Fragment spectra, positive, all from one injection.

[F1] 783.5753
309.2582 49 C23H33+
310.2619 12
337.2531 19 C24H33O+
338.2560 5
355.2637 77 C24H35O2+
356.2670 22
373.2740 100 C24H37O3+
374.2774 28
375.2798 4
391.2843 47 C24H39O4+
392.2881 13
ID: [M+H]+ of C48H78O8; a weak lead is CC(CCC(=O)O)C1CCC2C3C(O)CC4CC(OC(=O)CCC(C)C5CCC6C7C(O)CC8CC(O)CCC8(C)C7CC(O)C56C)CCC4(C)C3CCC12C or something close to it. A better scan would help confirm this. Confidence 0.50. tR 5.8 min.
Candidates for C48H78O8 [M+H]+, with the chance of each: CC(CCC(=O)O)C1CCC2C3C(O)CC4CC(OC(=O)CCC(C)C5CCC6C7C(O)CC8CC(O)CCC8(C)C7CC(O)C56C)CCC4(C)C3CCC12C, p=27%; CC(CCC(=O)OC1CCC2(C)C(C1)CC(O)C1C2CC(O)C2(C)C(C(C)CCC(=O)O)CCC12)C1CCC2C3CCC4CC(O)CCC4(C)C3CC(O)C12C, p=7%; CC(CCC(=O)OC1CCC2(C)C(C1)CC(O)C1C2CC(O)C2(C)C(C(C)CCC(=O)O)CCC12)C1CCC2C3C(O)CC4CC(O)CCC4(C)C3CCC12C, p=5%; none of these, p=61%

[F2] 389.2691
105.0707 12 C8H9+
107.0860 11 C8H11+
119.0860 12 C9H11+
133.1019 15 C10H13+
145.1019 45 C11H13+
147.1175 97 C11H15+
148.1204 13
157.1021 13 C12H13+
159.1179 18 C12H15+
161.1332 16 C12H17+
165.1281 11 C11H17O+
171.1179 12 C13H15+
173.1325 9 C13H17+
185.1323 11 C14H17+
187.1491 9 C14H19+
197.1332 19 C15H17+
199.1488 34 C15H19+
211.1492 19 C16H19+
213.1642 34 C16H21+
229.1596 10 C16H21O+
243.1383 10 C16H19O2+
307.2424 28 C23H31+ (CH6O4 lost)
325.2532 100 C23H33O+ (CH2O2 + H2O lost)
326.2567 23
335.2370 23 C24H31O+ (3 H2O lost)
353.2472 34 C24H33O2+ (2 H2O lost)
354.2510 9
371.2586 20 C24H35O3+ (H2O lost)
ID: [M+H]+ of C24H36O4; best candidate, uncertain: 3,12-Diketocholanic acid, CC(CCC(=O)O)C1CCC2C3CCC4CC(=O)CCC4(C)C3CC(=O)C12C. Class: Steroids and steroid derivatives. Confidence 0.69. tR 5.9 min.
Candidates for C24H36O4 [M+H]+, with the chance of each: 3,12-Diketocholanic acid, CC(CCC(=O)O)C1CCC2C3CCC4CC(=O)CCC4(C)C3CC(=O)C12C, p=69%; 7,12-Dioxo-5beta-cholan-24-oic acid, CC(CCC(=O)O)C1CCC2C3C(=O)CC4CCCCC4(C)C3CC(=O)C12C, p=3%; none of these, p=28%

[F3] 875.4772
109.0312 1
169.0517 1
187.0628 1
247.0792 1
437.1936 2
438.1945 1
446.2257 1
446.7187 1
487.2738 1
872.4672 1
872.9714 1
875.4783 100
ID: Ion formula probably C45H72NaO15+. A better scan would help confirm this. tR 5.9 min.

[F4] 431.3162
107.0864 35 C8H11+
109.1017 6 C8H13+
119.0864 100 C9H11+
120.0894 7
133.1006 7
135.0808 65 C9H11O+
143.0877 7
149.0981 7
157.0992 10
159.1193 8
161.1314 11
171.1170 6 C13H15+
173.1355 15
199.1479 6 C15H19+
227.1800 8 C17H23+
253.1962 6 C19H25+
267.1702 11
269.1935 8
285.1860 11 C19H25O2+
355.2632 21 C24H35O2+ (C3H8O2 lost)
365.2883 6
383.2947 7 C26H39O2+ (CH4O2 lost)
395.2965 11 C27H39O2+ (2 H2O lost)
396.2989 10
411.2147 7
411.2834 15
429.2389 10
429.3327 8
ID: Composition C27H43O4+; not identified further. Class: Steroids and steroid derivatives. A better scan would help confirm this. Confidence 0.98. tR 5.9 min.
Candidates, with the chance of each: CC(CCCC(C)C1CCC2C3C(O)CC4CC(O)C(O)CC4(C)C3CC(O)C12C)C(=O)O as [M+H-2H2O]+, p=12%; CC1=C(CCC(C)CO)OC2CC3C4CCC5CC(O)CCC5(C)C4CC(=O)C3(C)C12 as [M+H]+, p=5%; none of these, p=83%

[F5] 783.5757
319.2426 5 C24H31+
337.2535 33 C24H33O+
338.2574 8
355.2636 100 C24H35O2+
356.2670 29
357.2787 43 C24H37O2+
358.2821 11
373.2741 48 C24H37O3+
374.2769 12
ID: [M+H]+ of C48H78O8; a weak lead is CC(CCC(=O)O)C1CCC2C3C(O)CC4CC(OC(=O)CCC(C)C5CCC6C7C(O)CC8CC(O)CCC8(C)C7CC(O)C56C)CCC4(C)C3CCC12C or something close to it. Confidence 0.51. tR 6.2 min.
Candidates for C48H78O8 [M+H]+, with the chance of each: CC(CCC(=O)O)C1CCC2C3C(O)CC4CC(OC(=O)CCC(C)C5CCC6C7C(O)CC8CC(O)CCC8(C)C7CC(O)C56C)CCC4(C)C3CCC12C, p=42%; CC(CCC(=O)OC1CCC2(C)C(C1)CC(O)C1C2CC(O)C2(C)C(C(C)CCC(=O)O)CCC12)C1CCC2C3CCC4CC(O)CCC4(C)C3CC(O)C12C, p=12%; CC(CCC(=O)OC1CCC2(C)C(C1)CC(O)C1C2CC(O)C2(C)C(C(C)CCC(=O)O)CCC12)C1CCC2C3C(O)CC4CC(O)CCC4(C)C3CCC12C, p=7%; none of these, p=39%

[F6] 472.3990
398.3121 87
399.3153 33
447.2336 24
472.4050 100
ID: Ion formula probably C27H54NO5+. A better scan would help confirm this. tR 6.2 min.

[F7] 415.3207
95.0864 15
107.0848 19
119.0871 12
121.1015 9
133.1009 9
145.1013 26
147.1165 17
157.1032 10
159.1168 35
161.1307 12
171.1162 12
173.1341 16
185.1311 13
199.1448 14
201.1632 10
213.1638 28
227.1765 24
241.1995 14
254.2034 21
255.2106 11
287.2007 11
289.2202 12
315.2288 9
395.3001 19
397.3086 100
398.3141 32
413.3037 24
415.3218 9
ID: Ion formula probably C27H43O3+. May be an in-source fragment. tR 6.2 min.

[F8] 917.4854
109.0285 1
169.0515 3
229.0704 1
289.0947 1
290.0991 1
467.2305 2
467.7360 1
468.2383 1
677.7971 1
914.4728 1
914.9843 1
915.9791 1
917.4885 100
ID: Ion formula probably C47H74NaO16+. A better scan would help confirm this. tR 6.3 min.

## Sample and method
Organism or sample type: Acinonyx jubatus
MS platform: maXis
Preparation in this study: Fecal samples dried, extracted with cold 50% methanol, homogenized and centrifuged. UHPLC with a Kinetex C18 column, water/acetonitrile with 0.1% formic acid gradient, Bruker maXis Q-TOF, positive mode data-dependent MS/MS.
Sample metadata: method: C18 UHPLC, maXis Q-TOF, positive mode; extract: 50% methanol; material: feces; treatment: diet transition phase 2
Data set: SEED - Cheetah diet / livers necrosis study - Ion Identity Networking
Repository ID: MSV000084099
